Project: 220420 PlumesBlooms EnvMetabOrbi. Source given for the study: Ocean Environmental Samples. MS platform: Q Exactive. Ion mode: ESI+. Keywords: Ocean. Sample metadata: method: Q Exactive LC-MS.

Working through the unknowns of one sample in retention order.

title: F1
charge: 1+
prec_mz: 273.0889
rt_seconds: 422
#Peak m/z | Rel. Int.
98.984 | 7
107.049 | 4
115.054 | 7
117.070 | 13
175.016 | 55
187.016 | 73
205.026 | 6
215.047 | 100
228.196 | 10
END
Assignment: Best ion formula, uncertain: C12H18O5P+.
Peak assignments: 215.047 = C9H12O4P+; 205.026 = C7H10O5P+; 187.016 = C7H8O4P+; 175.016 = C6H8O4P+; 117.070 = C9H9+; 115.054 = C9H7+; 107.049 = C7H7O+; 98.984 = H4O4P+

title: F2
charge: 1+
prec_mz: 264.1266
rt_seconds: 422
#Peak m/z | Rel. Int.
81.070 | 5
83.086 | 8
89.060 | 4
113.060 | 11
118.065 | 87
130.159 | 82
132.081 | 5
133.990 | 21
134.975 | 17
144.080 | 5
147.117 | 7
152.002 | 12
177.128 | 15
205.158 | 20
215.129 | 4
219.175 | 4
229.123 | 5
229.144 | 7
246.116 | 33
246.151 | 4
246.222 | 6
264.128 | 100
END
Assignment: Likely formula C11H21NO4S ([M+H]+, ion C11H22NO4S+). This scan alone may not settle the call.
Peak assignments: 264.128 = C11H22NO4S+ precursor; 246.116 = C11H20NO3S+; 152.002 = C3H6NO4S+; 144.080 = C10H10N+; 134.975 = C3H3O4S+; 133.990 = C3H4NO3S+; 132.081 = C9H10N+; 130.159 = C8H20N+; 118.065 = C8H8N+; 113.060 = C6H9O2+; 89.060 = C4H9O2+; 83.086 = C6H11+; 81.070 = C6H9+

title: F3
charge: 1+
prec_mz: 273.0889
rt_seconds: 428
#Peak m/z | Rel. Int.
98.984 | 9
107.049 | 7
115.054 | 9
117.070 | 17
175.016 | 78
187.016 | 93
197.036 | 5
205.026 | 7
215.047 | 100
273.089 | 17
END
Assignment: Best ion formula, uncertain: C12H18O5P+.
Peak assignments: 273.089 = C12H18O5P+ precursor; 215.047 = C9H12O4P+; 205.026 = C7H10O5P+; 197.036 = C9H10O3P+; 187.016 = C7H8O4P+; 175.016 = C6H8O4P+; 117.070 = C9H9+; 115.054 = C9H7+; 107.049 = C7H7O+; 98.984 = H4O4P+

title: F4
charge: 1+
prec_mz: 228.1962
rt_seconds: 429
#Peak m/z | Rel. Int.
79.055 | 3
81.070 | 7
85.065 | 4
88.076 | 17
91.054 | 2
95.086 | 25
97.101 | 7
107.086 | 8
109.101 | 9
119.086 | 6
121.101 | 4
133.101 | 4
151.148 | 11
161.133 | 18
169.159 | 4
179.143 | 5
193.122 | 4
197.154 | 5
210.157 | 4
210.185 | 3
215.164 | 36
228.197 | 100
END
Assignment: The ion is C13H26NO2+.
Peak assignments: 228.197 = C13H26NO2+ precursor; 210.185 = C13H24NO+; 197.154 = C12H21O2+; 179.143 = C12H19O+; 169.159 = C11H21O+; 161.133 = C12H17+; 151.148 = C11H19+; 121.101 = C9H13+; 119.086 = C9H11+; 109.101 = C8H13+; 107.086 = C8H11+; 97.101 = C7H13+; 95.086 = C7H11+; 91.054 = C7H7+; 88.076 = C4H10NO+; 85.065 = C5H9O+; 81.070 = C6H9+; 79.055 = C6H7+

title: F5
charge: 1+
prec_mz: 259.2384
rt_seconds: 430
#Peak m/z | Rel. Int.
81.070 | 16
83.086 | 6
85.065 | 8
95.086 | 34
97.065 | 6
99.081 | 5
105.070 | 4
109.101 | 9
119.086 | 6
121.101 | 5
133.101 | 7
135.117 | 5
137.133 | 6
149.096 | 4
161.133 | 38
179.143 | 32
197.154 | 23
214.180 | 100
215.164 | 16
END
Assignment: Losses from the precursor: C2H7N to 214.180. Low-mass fragments fit 137.133 C10H17+, 109.101 C8H13+, 95.086 C7H11+, 85.065 C5H9O+, 83.086 C6H11+, 81.070 C6H9+. No formula scored well. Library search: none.

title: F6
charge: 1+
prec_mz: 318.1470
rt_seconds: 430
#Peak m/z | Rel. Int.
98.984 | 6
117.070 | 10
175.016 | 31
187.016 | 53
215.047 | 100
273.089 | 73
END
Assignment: Losses from the precursor: C2H7N to 273.089. Low-mass fragments fit 117.070 C9H9+. Candidate ion formulas, none certain: C14H25NO5P+ (93% of fragment height). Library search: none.

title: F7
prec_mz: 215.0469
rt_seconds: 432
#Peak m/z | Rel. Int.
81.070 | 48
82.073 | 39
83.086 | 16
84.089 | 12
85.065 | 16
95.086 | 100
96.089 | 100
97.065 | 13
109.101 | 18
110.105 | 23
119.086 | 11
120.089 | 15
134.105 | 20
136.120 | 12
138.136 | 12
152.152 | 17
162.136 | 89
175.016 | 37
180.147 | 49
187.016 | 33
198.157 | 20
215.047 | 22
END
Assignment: The ion is C9H12O4P+. This scan alone may not settle the call. Much of the strong signal is not assigned to this ion.

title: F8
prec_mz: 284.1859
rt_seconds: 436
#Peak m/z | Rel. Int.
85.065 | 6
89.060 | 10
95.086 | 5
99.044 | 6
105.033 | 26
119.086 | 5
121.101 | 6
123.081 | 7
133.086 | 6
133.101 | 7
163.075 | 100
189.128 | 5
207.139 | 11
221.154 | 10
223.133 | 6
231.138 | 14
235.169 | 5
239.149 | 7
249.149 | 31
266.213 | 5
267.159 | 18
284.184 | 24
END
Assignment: Likely formula C15H22O4 ([M+NH4]+, ion C15H26NO4+).

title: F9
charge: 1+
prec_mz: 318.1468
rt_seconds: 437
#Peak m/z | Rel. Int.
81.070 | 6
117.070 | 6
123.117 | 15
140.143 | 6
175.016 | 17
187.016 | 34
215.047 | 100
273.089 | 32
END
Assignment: Best ion formula, uncertain: C16H25KNO3+. Another ion of the same compound would help confirm this.
Peak assignments: 273.089 = C14H18KO3+; 215.047 = C11H12KO2+; 187.016 = C9H8KO2+; 175.016 = C8H8KO2+; 140.143 = C9H18N+; 123.117 = C9H15+; 117.070 = C9H9+; 81.070 = C6H9+

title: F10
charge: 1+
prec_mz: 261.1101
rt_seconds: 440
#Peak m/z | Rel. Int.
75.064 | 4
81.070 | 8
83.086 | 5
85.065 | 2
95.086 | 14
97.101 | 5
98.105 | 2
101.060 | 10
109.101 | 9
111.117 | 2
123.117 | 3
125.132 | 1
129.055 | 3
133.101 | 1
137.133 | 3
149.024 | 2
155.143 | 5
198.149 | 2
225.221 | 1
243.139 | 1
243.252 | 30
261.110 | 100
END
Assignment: Likely formula C13H18O4 ([M+Na]+, ion C13H18NaO4+). Another ion of the same compound would help confirm this.
Peak assignments: 261.110 = C13H18NaO4+ precursor; 149.024 = C8H5O3+; 137.133 = C10H17+; 129.055 = C6H9O3+; 125.132 = C9H17+; 123.117 = C9H15+; 111.117 = C8H15+; 109.101 = C8H13+; 101.060 = C5H9O2+; 97.101 = C7H13+; 95.086 = C7H11+; 85.065 = C5H9O+; 83.086 = C6H11+; 81.070 = C6H9+

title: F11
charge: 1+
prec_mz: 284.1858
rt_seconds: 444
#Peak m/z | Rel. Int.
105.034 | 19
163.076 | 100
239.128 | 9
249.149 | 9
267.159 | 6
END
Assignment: Likely formula C15H22O4 ([M+NH4]+, ion C15H26NO4+). Much of the strong signal is not assigned to this ion.

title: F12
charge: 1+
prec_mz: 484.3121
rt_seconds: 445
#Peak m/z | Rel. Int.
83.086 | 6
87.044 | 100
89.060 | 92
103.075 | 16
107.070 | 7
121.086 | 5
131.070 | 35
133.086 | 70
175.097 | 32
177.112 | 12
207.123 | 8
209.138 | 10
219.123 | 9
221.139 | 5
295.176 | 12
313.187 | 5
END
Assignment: Best ion formula, uncertain: C22H46NO10+.
Peak assignments: 295.176 = C13H27O7+; 221.139 = C10H21O5+; 219.123 = C10H19O5+; 209.138 = C9H21O5+; 207.123 = C9H19O5+; 177.112 = C8H17O4+; 175.097 = C8H15O4+; 131.070 = C6H11O3+; 121.086 = C5H13O3+; 107.070 = C4H11O3+; 103.075 = C5H11O2+; 89.060 = C4H9O2+; 87.044 = C4H7O2+; 83.086 = C6H11+

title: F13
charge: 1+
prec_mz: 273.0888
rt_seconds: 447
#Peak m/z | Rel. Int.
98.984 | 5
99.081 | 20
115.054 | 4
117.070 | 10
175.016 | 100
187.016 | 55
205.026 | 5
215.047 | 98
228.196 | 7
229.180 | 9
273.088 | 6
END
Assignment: Best ion formula, uncertain: C12H18O5P+.
Peak assignments: 273.088 = C12H18O5P+ precursor; 215.047 = C9H12O4P+; 205.026 = C7H10O5P+; 187.016 = C7H8O4P+; 175.016 = C6H8O4P+; 117.070 = C9H9+; 115.054 = C9H7+; 99.081 = C6H11O+; 98.984 = H4O4P+

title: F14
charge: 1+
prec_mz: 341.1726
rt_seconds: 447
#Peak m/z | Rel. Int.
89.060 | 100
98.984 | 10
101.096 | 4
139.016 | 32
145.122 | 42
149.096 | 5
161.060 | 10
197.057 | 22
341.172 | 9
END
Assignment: Best ion formula, uncertain: C14H30O7P+.
Peak assignments: 341.172 = C14H30O7P+ precursor; 197.057 = C6H14O5P+; 161.060 = C10H9O2+; 149.096 = C10H13O+; 145.122 = C8H17O2+; 139.016 = C3H8O4P+; 101.096 = C6H13O+; 98.984 = H4O4P+; 89.060 = C4H9O2+

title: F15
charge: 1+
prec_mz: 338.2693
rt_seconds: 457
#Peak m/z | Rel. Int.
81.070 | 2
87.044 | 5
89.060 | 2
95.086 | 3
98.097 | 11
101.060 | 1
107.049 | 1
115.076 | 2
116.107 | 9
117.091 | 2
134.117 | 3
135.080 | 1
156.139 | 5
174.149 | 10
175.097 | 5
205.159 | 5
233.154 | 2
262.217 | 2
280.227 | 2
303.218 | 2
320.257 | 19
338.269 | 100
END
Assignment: Likely formula C20H35NO3 ([M+H]+, ion C20H36NO3+).
Peak assignments: 338.269 = C20H36NO3+ precursor; 280.227 = C17H30NO2+; 262.217 = C17H28NO+; 205.159 = C14H21O+; 174.149 = C9H20NO2+; 156.139 = C9H18NO+; 135.080 = C9H11O+; 134.117 = C6H16NO2+; 117.091 = C6H13O2+; 116.107 = C6H14NO+; 115.076 = C6H11O2+; 107.049 = C7H7O+; 101.060 = C5H9O2+; 98.097 = C6H12N+; 95.086 = C7H11+; 87.044 = C4H7O2+; 81.070 = C6H9+

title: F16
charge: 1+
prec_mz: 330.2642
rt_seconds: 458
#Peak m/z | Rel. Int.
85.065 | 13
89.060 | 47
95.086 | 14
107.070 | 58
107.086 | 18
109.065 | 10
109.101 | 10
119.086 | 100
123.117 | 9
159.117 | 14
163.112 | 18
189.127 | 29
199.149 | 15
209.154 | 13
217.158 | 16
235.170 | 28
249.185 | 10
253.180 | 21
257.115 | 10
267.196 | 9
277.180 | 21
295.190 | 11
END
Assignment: Best ion formula, uncertain: C18H36NO4+.
Peak assignments: 267.196 = C16H27O3+; 253.180 = C15H25O3+; 249.185 = C16H25O2+; 235.170 = C15H23O2+; 217.158 = C15H21O+; 199.149 = C15H19+; 163.112 = C11H15O+; 159.117 = C12H15+; 123.117 = C9H15+; 119.086 = C9H11+; 109.101 = C8H13+; 109.065 = C7H9O+; 107.086 = C8H11+; 107.070 = C4H11O3+; 95.086 = C7H11+; 85.065 = C5H9O+

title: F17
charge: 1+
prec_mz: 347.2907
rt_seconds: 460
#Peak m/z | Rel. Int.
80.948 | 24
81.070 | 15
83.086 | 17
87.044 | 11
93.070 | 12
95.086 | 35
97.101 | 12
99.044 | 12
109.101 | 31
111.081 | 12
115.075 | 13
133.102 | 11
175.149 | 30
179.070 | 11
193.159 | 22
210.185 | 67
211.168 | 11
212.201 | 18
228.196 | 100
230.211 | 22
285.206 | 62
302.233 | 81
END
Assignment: Best ion formula, uncertain: C18H39N2O4+. Another ion of the same compound would help confirm this.
Peak assignments: 302.233 = C16H32NO4+; 230.211 = C13H28NO2+; 228.196 = C13H26NO2+; 212.201 = C13H26NO+; 175.149 = C13H19+; 115.075 = C6H11O2+; 111.081 = C7H11O+; 109.101 = C8H13+; 99.044 = C5H7O2+; 97.101 = C7H13+; 95.086 = C7H11+; 93.070 = C7H9+; 87.044 = C4H7O2+; 83.086 = C6H11+; 81.070 = C6H9+

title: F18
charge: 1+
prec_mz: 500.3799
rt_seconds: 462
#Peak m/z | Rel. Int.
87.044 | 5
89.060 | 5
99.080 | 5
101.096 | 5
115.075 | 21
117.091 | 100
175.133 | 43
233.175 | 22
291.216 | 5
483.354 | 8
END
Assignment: [M+NH4]+ of C24H50O9, probably PPG (8), CC(O)COC(C)COC(C)COC(C)COC(C)COC(C)COC(C)COC(C)CO. Class: Organooxygen compounds.
Ranked candidates for C24H50O9 [M+NH4]+: PPG (8), CC(O)COC(C)COC(C)COC(C)COC(C)COC(C)COC(C)COC(C)CO: 0.77; OCCCOCCCOCCCOCCCOCCCOCCCOCCCOCCCO: 0.05; CC(O)COC(C)COC(C)COC(C)COCC(C)OCC(C)OCC(C)OCC(C)O: 0.04; not listed: 0.14
Peak assignments: 483.354 = C24H51O9+; 233.175 = C12H25O4+; 175.133 = C9H19O3+; 117.091 = C6H13O2+; 115.075 = C6H11O2+; 101.096 = C6H13O+; 99.080 = C6H11O+; 89.060 = C4H9O2+; 87.044 = C4H7O2+

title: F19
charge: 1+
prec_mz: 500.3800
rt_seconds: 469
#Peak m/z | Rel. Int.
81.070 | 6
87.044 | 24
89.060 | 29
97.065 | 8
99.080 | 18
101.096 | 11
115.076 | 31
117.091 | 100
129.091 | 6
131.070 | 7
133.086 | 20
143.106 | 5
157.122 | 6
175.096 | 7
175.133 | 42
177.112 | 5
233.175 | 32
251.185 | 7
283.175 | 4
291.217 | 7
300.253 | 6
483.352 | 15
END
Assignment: Likely PPG (8), CC(O)COC(C)COC(C)COC(C)COC(C)COC(C)COC(C)COC(C)CO or a close isomer (C24H50O9, [M+NH4]+).
Ranked candidates for C24H50O9 [M+NH4]+: PPG (8), CC(O)COC(C)COC(C)COC(C)COC(C)COC(C)COC(C)COC(C)CO: 0.45; CC(O)COC(C)COC(C)COC(C)COCC(C)OCC(C)OCC(C)OCC(C)O: 0.11; OCCCOCCCOCCCOCCCOCCCOCCCOCCCOCCCO: 0.07; not listed: 0.37
Peak assignments: 483.352 = C24H51O9+; 283.175 = C12H27O7+; 251.185 = C12H27O5+; 233.175 = C12H25O4+; 177.112 = C8H17O4+; 175.133 = C9H19O3+; 175.096 = C8H15O4+; 157.122 = C9H17O2+; 143.106 = C8H15O2+; 131.070 = C6H11O3+; 129.091 = C7H13O2+; 117.091 = C6H13O2+; 115.076 = C6H11O2+; 101.096 = C6H13O+; 99.080 = C6H11O+; 97.065 = C6H9O+; 89.060 = C4H9O2+; 87.044 = C4H7O2+; 81.070 = C6H9+

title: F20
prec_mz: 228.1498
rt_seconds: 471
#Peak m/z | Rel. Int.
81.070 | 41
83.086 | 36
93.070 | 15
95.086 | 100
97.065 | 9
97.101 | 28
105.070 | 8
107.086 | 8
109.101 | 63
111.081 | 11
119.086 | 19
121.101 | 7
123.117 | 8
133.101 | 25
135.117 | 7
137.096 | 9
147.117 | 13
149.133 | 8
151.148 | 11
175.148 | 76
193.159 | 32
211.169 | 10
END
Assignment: Best ion formula, uncertain: C14H18N3+.
Peak assignments: 147.117 = C11H15+; 135.117 = C10H15+; 123.117 = C9H15+; 121.101 = C9H13+; 119.086 = C9H11+; 109.101 = C8H13+; 107.086 = C8H11+; 105.070 = C8H9+; 97.101 = C7H13+; 95.086 = C7H11+; 93.070 = C7H9+; 83.086 = C6H11+; 81.070 = C6H9+

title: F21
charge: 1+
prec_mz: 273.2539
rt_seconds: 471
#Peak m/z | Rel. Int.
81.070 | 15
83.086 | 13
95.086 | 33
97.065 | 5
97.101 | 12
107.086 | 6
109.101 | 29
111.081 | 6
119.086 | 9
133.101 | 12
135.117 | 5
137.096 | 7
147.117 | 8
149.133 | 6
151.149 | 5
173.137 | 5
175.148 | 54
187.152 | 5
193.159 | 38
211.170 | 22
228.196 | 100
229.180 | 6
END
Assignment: Losses from the precursor: C2H7N to 228.196. Low-mass fragments fit 151.149 C11H19+, 109.101 C8H13+, 97.101 C7H13+, 95.086 C7H11+, 83.086 C6H11+, 81.070 C6H9+. Candidate ion formulas, none certain: C15H33N2O2+ (68% of fragment height). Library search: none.

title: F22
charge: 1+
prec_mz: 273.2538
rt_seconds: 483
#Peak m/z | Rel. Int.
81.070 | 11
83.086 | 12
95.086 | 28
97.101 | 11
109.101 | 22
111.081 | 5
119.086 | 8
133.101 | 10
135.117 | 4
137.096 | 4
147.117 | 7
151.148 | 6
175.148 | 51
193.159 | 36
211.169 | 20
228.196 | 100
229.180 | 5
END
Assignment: Losses from the precursor: C2H7N to 228.196. Low-mass fragments fit 151.148 C11H19+, 109.101 C8H13+, 97.101 C7H13+, 95.086 C7H11+, 83.086 C6H11+, 81.070 C6H9+. Candidate ion formulas, none certain: C15H33N2O2+ (69% of fragment height). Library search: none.
